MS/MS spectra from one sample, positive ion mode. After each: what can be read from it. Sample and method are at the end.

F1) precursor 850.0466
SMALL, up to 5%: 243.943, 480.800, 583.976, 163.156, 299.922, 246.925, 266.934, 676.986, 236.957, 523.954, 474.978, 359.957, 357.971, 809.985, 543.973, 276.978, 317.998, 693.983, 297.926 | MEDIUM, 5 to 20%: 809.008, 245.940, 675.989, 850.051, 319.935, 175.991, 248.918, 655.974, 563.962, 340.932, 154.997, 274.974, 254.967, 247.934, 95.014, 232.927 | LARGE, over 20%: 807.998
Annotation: Precursor loses C3H6 to 807.998. Small ions: 95.014 C5H3O2+. Elutes at 26 s.

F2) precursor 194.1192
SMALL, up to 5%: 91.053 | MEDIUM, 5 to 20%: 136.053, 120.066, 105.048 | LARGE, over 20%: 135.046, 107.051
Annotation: Tentative composition C11H16NO2+. This scan alone may not settle the call. Elutes at 237 s.
Fragment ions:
- m/z 135.046 C8H7O2+
- m/z 107.051 C7H7O+
- m/z 91.053 C7H7+

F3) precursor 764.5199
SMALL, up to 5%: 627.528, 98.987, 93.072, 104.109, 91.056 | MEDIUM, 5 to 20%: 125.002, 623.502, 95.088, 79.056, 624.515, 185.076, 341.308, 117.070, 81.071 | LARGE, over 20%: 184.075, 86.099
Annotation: Tentative composition C43H75NO8P+. Class: Glycerophospholipids. Elutes at 302 s.
Fragment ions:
- m/z 117.070 C9H9+
- m/z 81.071 C6H9+

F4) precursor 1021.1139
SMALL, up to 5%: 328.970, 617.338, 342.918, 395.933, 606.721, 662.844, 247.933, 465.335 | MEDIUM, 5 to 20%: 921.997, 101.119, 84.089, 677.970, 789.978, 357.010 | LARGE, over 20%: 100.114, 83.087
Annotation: Small ions: 100.114 C6H14N+, 83.087 C6H11+. Elutes at 55 s.

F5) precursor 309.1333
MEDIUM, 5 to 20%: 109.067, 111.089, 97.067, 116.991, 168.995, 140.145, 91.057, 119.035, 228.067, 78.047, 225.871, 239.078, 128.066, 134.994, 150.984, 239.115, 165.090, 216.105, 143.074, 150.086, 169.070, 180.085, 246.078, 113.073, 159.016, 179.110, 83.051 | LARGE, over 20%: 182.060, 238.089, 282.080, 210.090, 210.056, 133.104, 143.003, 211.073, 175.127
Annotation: Small ions: 113.073 C5H9N2O+. Elutes at 147 s.

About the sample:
MS platform: maXis
This injection: run type: blank
Dataset: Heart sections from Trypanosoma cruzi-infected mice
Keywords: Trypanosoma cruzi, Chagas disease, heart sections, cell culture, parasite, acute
